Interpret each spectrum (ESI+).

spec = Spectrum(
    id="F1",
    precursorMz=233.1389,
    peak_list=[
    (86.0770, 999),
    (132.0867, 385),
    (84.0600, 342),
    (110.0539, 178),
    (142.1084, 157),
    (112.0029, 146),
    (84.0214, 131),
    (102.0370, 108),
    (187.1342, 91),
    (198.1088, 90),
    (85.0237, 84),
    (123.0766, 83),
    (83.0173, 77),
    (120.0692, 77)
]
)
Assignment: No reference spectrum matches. No formula scored well. Observed at 71 s.

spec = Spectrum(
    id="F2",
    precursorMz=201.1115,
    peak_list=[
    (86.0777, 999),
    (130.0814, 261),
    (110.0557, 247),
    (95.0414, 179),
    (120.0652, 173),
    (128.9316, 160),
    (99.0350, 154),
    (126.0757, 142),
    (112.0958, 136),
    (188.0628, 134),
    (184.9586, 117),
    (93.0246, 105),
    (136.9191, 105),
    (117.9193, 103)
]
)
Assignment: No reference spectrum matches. No formula scored well. Observed at 84 s.

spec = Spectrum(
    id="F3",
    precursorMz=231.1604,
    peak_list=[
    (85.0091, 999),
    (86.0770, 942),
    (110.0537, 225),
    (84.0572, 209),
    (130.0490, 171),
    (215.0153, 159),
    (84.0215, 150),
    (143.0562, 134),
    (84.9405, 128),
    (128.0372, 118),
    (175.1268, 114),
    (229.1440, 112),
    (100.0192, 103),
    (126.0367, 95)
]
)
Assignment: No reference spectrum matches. No formula scored well. Observed at 91 s.

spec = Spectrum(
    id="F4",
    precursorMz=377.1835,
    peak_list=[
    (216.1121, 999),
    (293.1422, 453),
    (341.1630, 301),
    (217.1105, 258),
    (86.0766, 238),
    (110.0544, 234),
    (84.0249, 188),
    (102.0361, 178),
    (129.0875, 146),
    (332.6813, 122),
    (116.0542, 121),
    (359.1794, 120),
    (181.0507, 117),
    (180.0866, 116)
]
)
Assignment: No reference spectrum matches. No formula scored well. Losses from the precursor: 2 H2O to 341.1630. Observed at 95 s.

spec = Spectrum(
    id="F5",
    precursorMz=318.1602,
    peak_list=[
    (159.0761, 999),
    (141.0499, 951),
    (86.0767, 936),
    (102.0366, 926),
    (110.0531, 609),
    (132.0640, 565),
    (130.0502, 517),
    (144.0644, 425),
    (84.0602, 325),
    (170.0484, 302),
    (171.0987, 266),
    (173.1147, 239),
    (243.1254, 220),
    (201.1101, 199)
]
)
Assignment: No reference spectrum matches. No formula scored well. By mass alone: 159.0761 C6H11N2O3+, 130.0502 C5H8NO3+. Observed at 104 s.

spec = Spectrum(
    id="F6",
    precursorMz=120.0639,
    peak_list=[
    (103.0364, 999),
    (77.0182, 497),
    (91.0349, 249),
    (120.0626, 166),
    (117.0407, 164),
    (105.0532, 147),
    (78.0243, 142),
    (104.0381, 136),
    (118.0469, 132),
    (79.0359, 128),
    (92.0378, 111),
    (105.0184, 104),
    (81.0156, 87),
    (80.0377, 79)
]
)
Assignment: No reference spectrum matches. No formula scored well. Losses from the precursor: NH3 to 103.0364. Observed at 107 s.

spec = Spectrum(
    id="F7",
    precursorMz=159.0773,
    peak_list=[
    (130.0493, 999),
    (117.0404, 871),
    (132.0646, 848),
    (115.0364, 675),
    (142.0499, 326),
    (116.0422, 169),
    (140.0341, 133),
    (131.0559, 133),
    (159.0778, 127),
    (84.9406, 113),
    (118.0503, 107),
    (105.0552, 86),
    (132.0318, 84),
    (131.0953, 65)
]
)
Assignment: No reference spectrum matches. No formula scored well. Losses from the precursor: NH3 to 142.0499. By mass alone: 142.0499 C6H8NO3+, 132.0646 C5H10NO3+, 130.0493 C5H8NO3+, 118.0503 C4H8NO3+, 105.0552 C4H9O3+. Observed at 116 s.

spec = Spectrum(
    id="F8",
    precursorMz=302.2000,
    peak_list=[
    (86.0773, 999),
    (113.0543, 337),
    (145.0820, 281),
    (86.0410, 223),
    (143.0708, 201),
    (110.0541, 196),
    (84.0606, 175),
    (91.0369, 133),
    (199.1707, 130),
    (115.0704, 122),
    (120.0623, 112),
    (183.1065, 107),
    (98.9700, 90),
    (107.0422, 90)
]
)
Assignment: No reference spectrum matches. No formula scored well. Observed at 130 s.

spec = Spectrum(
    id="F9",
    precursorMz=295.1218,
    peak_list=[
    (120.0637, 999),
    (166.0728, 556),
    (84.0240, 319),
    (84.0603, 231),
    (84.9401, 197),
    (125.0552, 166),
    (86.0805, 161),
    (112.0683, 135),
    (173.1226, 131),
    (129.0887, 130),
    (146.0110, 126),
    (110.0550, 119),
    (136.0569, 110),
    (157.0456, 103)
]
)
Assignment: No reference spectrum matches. No formula scored well. Observed at 130 s.

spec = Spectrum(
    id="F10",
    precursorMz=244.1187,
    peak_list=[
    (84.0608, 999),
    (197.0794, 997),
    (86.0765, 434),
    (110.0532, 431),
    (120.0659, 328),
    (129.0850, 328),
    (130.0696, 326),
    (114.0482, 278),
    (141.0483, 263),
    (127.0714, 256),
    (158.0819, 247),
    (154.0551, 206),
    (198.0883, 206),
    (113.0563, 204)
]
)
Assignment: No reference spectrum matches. No formula scored well. By mass alone: 158.0819 C7H12NO3+, 120.0659 C4H10NO3+. Observed at 134 s.

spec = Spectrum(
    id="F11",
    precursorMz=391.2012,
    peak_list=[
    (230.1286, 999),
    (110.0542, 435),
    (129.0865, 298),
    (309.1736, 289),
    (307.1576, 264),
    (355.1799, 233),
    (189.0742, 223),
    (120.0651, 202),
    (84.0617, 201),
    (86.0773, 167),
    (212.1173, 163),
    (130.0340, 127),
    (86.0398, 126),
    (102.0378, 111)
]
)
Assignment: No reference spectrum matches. No formula scored well. Losses from the precursor: 2 H2O to 355.1799. By mass alone: 120.0651 C4H10NO3+. Observed at 135 s.

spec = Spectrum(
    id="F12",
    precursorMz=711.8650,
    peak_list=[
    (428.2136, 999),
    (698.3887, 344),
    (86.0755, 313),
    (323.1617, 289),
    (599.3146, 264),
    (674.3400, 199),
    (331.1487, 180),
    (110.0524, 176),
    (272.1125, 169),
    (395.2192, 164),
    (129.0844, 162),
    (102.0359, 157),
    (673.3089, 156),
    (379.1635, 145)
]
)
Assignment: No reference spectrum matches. No formula scored well. Observed at 194 s.

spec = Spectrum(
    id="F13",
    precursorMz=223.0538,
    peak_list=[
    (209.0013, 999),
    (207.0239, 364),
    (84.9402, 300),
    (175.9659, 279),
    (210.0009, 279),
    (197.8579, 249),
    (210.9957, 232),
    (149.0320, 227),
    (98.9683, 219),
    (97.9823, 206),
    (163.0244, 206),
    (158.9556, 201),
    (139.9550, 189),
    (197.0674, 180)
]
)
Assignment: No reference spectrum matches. No formula scored well. Observed at 266 s.

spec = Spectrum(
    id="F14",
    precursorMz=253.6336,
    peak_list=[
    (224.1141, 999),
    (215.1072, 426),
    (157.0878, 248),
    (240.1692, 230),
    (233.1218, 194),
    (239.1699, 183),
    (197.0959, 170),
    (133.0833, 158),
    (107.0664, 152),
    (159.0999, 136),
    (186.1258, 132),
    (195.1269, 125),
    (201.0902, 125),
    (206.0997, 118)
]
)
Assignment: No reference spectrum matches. No formula scored well. Observed at 288 s.

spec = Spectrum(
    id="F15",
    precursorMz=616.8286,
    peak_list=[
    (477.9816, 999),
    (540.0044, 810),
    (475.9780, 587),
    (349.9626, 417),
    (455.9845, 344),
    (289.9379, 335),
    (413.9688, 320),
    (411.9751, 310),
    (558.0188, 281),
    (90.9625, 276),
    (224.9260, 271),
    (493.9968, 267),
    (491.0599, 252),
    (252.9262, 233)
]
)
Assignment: Reads as inorganic or metal-containing ion. Observed at 301 s.

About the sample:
MS platform: maXis
Run details: time: 72 h anaerobic incubation; strain: Fusobacterium nucleatum subsp. animalis F0419; extract: methanol; run type: medium control; medium: reinforced clostridial medium with bile salts; method: polar C18 reverse phase, positive ESI, maXis Q-ToF
Project: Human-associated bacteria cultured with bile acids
